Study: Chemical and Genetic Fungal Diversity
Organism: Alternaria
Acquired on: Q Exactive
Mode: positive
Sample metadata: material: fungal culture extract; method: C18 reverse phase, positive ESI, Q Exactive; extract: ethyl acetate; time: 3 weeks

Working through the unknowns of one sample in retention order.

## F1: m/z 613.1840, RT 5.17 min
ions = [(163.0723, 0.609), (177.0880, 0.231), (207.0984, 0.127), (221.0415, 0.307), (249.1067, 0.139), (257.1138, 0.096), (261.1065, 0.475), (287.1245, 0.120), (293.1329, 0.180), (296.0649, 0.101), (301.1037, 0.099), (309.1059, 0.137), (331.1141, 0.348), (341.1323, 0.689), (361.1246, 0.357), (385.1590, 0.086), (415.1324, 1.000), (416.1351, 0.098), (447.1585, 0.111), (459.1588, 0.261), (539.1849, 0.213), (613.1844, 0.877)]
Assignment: Losses from the precursor: C2H2O3 to 539.1849. No formula scored well. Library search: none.

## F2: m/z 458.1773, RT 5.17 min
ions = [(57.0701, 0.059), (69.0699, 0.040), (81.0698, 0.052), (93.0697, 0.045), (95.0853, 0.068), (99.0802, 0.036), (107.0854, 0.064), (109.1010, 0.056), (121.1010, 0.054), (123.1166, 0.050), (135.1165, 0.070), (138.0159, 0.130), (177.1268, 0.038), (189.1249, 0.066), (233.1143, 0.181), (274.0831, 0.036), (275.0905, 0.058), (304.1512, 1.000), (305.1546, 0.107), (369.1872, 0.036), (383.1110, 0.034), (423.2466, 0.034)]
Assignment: Small ions: 135.1165 C10H15+, 121.1010 C9H13+, 109.1010 C8H13+, 107.0854 C8H11+, 95.0853 C7H11+, 81.0698 C6H9+, 57.0701 C4H9+. Candidate ion formulas, none certain: C22H29NNaO8+, score 0.20. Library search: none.

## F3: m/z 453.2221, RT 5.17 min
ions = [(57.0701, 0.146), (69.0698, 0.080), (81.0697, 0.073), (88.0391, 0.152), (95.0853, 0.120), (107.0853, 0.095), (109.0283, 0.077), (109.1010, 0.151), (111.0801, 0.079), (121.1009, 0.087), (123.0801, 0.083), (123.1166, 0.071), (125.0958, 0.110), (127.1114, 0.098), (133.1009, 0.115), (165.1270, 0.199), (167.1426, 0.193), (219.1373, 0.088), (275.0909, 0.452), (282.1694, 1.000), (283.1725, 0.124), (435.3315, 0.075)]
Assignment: Candidate ion formulas, none certain: C22H33N2O8+, score 0.70. Under C22H33N2O8+: main product ions: 282.1694 C15H24NO4+, 275.0909 C15H15O5+, 167.1426 C11H19O+, 165.1270 C11H17O+, 109.1010 C8H13+, 88.0391 C3H6NO2+. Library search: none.

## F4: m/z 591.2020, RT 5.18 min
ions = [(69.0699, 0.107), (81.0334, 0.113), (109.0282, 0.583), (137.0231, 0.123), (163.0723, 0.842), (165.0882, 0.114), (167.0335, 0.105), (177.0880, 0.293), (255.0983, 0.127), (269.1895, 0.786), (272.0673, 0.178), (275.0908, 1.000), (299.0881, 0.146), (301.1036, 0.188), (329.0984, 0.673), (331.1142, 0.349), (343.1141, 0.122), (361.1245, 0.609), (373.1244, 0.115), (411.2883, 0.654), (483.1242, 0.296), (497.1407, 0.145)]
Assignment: Small ions: 109.0282 C6H5O2+, 81.0334 C5H5O+, 69.0699 C5H9+. Candidate ion formulas, none certain: C31H36NaO8S+, score 0.10. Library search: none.

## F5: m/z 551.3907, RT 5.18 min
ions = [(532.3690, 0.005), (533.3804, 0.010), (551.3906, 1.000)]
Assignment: Losses from the precursor: H2O to 533.3804. Best ion formula, uncertain: C30H56NaO7+. This scan alone may not settle the call. (p = 0.86).
Possible structures for C30H56O7 [M+Na]+ (probability): Cryptocaryol A, CCCCCCCCCCCCCCCC(O)CC(O)CC(O)CC(O)CC(O)CC1CC=CC(=O)O1: 0.12; not listed: 0.88

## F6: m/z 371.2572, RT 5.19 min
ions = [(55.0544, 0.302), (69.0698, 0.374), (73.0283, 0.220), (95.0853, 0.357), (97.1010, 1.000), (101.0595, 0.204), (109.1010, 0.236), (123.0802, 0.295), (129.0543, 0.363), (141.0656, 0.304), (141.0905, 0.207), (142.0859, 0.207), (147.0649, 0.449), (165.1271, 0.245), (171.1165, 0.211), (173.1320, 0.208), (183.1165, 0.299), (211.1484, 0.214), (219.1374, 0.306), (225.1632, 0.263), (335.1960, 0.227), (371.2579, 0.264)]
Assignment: Main product ions: 97.1010 C7H13+, 69.0698 C5H9+. Best ion formula, uncertain: C24H35O3+. (p = 0.77)

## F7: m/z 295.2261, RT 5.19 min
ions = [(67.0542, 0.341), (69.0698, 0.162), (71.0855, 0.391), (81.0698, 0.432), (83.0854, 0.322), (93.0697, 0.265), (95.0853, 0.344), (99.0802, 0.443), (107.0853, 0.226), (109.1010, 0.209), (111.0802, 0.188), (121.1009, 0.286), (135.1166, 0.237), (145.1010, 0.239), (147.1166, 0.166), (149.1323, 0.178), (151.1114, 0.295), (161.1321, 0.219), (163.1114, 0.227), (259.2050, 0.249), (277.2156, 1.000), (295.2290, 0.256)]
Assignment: Losses from the precursor: H2O to 277.2156, 2 H2O to 259.2050. Fragments: 277.2156 C18H29O2+, 99.0802 C6H11O+, 95.0853 C7H11+, 81.0698 C6H9+, 71.0855 C5H11+, 67.0542 C5H7+. A weak lead: FA 18:3;O, C18H30O3, [M+H]+. (p = 0.54)

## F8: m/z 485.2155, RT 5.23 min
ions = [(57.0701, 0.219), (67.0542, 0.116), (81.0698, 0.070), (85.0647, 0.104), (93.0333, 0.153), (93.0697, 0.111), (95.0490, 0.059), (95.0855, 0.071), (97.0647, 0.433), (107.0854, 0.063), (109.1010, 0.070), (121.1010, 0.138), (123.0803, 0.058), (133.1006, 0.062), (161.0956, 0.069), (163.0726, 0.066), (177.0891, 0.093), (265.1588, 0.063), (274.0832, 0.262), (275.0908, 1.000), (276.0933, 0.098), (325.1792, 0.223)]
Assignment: Assigned ions: 325.1792 C21H25O3+, 275.0908 C15H15O5+, 121.1010 C9H13+, 97.0647 C6H9O+, 93.0333 C6H5O+, 57.0701 C4H9+. Likely formula C27H32O8 ([M+H]+, ion C27H33O8+). (p = 0.80)

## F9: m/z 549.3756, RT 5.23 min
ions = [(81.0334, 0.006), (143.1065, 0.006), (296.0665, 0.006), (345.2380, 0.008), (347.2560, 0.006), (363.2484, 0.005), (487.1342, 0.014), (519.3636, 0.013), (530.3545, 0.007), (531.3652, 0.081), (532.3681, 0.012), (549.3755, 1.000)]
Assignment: Losses from the precursor: H2O to 531.3652. Fragments: 531.3652 C30H52NaO6+, 519.3636 C29H52NaO6+, 347.2560 C20H36NaO3+, 143.1065 C8H15O2+, 81.0334 C5H5O+. Best ion formula, uncertain: C30H54NaO7+. (p = 0.51)

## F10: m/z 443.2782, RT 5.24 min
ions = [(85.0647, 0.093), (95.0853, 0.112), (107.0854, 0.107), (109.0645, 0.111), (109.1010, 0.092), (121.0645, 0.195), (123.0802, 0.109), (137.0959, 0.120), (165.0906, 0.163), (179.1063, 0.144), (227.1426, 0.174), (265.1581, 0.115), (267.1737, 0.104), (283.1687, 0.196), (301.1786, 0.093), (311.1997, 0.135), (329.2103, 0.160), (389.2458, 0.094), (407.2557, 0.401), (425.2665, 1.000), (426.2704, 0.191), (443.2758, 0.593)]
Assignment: Fragments: 425.2665 C27H37O4+, 329.2103 C21H29O3+, 283.1687 C19H23O2+, 227.1426 C16H19O+, 165.0906 C10H13O2+, 121.0645 C8H9O+. Likely formula C27H38O5 ([M+H]+, ion C27H39O5+). (p = 0.74)

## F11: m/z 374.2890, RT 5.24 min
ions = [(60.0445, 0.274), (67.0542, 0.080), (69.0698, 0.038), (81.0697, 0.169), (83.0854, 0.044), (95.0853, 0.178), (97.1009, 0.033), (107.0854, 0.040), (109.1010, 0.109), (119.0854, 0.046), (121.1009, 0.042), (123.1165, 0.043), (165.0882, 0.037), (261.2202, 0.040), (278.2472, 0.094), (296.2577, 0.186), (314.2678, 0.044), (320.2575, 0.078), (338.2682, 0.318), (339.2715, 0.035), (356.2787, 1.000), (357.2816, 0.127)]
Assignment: Losses from the precursor: H2O to 356.2787, 2 H2O to 338.2682. Fragments: 356.2787 C20H38NO4+, 338.2682 C20H36NO3+, 60.0445 C2H6NO+. A weak lead: Cer 20:1;O4, C20H39NO5, [M+H]+. (p = 0.74)

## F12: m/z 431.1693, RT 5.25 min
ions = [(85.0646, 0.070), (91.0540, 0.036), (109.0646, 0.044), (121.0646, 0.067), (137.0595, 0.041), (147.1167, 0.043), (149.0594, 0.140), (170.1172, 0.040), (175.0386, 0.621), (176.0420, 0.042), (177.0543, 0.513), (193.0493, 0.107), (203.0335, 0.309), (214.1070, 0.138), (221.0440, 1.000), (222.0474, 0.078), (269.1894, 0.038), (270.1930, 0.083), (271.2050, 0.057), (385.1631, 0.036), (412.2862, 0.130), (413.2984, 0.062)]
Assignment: Assigned ions: 221.0440 C11H9O5+, 177.0543 C10H9O3+, 175.0386 C10H7O3+. Likely formula C23H26O8 ([M+H]+, ion C23H27O8+). (p = 0.76)

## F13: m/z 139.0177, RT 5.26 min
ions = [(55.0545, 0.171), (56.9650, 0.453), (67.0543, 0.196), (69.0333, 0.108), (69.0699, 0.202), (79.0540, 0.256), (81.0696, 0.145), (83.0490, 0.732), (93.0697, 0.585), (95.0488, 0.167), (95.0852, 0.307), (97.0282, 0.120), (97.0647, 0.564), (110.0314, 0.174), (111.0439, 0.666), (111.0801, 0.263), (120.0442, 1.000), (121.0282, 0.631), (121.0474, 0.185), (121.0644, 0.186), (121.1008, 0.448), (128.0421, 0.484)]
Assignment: Reads as calcium adduct ion (CaC4H7N2O+). This scan alone may not settle the call. (p = 0.77)

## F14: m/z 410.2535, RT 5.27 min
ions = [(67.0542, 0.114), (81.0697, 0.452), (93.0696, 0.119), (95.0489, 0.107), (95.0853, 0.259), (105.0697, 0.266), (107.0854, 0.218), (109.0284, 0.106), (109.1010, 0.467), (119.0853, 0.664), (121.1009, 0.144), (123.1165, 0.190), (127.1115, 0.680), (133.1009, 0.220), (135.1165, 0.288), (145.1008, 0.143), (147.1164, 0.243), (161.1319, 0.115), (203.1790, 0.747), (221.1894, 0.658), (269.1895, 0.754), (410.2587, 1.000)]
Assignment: Fragments: 269.1895 C19H25O+, 203.1790 C15H23+, 127.1115 C8H15O+. Likely formula C22H32O6 ([M+NH4]+, ion C22H36NO6+). Class: Prenol lipids. (p = 0.88)

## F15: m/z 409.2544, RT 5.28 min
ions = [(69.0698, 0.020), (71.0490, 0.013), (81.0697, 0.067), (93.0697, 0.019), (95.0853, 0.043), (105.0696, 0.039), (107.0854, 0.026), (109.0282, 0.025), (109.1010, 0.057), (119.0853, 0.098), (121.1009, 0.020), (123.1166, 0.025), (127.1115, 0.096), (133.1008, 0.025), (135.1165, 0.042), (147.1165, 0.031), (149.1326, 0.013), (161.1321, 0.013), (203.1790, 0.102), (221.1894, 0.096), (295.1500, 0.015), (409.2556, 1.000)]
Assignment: Likely formula C21H38O6 ([M+Na]+, ion C21H38NaO6+). This ion alone may not settle the call. (p = 0.79)

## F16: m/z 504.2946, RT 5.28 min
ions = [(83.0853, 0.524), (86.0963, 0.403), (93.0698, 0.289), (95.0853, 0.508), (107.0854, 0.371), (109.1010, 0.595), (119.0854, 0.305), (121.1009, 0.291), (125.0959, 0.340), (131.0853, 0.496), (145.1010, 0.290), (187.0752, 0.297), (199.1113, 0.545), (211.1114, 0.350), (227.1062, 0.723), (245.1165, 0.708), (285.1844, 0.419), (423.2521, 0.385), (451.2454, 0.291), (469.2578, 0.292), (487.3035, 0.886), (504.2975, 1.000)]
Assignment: Losses from the precursor: H2O + NH3 to 469.2578. Best ion formula, uncertain: C28H42NO7+. This scan alone may not settle the call. (p = 0.67)

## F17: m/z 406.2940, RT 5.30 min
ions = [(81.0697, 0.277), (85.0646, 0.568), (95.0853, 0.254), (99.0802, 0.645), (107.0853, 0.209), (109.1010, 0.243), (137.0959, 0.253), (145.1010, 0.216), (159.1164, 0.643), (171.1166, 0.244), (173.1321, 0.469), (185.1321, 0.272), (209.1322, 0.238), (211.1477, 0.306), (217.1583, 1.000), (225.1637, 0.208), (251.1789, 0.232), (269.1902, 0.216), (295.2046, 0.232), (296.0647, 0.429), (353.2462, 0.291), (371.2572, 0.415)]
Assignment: Losses from the precursor: H2O + NH3 to 371.2572. Fragment formulas: 217.1583 C15H21O+, 159.1164 C12H15+, 99.0802 C6H11O+. Best ion formula, uncertain: C24H40NO4+. (p = 0.63)

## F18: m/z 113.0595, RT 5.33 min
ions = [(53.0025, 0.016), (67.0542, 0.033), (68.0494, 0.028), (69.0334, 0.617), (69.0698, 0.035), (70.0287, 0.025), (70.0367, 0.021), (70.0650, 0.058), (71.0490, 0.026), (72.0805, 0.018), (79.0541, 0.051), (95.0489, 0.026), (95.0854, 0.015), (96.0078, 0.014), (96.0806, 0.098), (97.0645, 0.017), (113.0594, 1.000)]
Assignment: Fragments: 69.0698 C5H9+, 69.0334 C4H5O+, 67.0542 C5H7+. [M+H-H2O]+ of C6H10O3; best candidate, uncertain: (Hydroxyethyl)methacrylate, C=C(C)C(=O)OCCO. (p = 0.67).
Possible structures for C6H10O3 [M+H-H2O]+ (probability): (Hydroxyethyl)methacrylate, C=C(C)C(=O)OCCO: 0.67; not listed: 0.33

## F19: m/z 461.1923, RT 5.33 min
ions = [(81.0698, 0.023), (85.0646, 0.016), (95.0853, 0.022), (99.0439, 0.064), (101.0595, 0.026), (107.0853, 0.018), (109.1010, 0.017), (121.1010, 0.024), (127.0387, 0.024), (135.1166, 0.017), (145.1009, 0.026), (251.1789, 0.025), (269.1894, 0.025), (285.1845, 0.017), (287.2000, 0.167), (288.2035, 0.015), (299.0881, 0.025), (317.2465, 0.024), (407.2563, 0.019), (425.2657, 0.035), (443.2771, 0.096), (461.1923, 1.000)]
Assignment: Likely formula C26H30O6 ([M+Na]+, ion C26H30NaO6+). This ion alone may not settle the call. (p = 0.85)

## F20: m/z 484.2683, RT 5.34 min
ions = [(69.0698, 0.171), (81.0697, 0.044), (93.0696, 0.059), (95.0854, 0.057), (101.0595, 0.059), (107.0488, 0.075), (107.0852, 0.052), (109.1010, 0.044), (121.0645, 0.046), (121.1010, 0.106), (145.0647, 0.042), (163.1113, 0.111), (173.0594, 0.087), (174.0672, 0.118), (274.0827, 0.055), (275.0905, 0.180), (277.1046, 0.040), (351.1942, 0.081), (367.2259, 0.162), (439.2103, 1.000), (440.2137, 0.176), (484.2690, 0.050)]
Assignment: Losses from the precursor: C2H7N to 439.2103. Best ion formula, uncertain: C28H38NO6+. This scan alone may not settle the call. (p = 0.83)

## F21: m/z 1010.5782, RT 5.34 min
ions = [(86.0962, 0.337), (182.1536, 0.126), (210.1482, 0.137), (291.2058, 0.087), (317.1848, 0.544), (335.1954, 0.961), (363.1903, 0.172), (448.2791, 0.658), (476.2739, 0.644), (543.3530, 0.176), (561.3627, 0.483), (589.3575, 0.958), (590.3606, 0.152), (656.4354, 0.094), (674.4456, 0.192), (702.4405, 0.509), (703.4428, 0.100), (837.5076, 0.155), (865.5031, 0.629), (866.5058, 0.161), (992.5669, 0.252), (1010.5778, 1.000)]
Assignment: Losses from the precursor: H2O to 992.5669. Small ions: 86.0962 C5H12N+. Possible markers: 86.0962 (leucine or isoleucine immonium). No formula scored well. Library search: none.

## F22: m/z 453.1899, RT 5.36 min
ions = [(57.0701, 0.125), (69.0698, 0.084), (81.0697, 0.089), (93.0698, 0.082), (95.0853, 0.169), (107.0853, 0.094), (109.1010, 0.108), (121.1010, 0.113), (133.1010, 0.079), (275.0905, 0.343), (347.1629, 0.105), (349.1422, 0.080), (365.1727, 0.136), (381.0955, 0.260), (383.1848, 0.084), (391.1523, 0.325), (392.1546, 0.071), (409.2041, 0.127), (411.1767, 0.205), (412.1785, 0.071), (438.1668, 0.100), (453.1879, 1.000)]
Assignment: Fragment formulas: 391.1523 C24H23O5+, 381.0955 C21H17O7+, 275.0905 C15H15O5+, 95.0853 C7H11+. Best ion formula, uncertain: C26H29O7+. (p = 0.61)
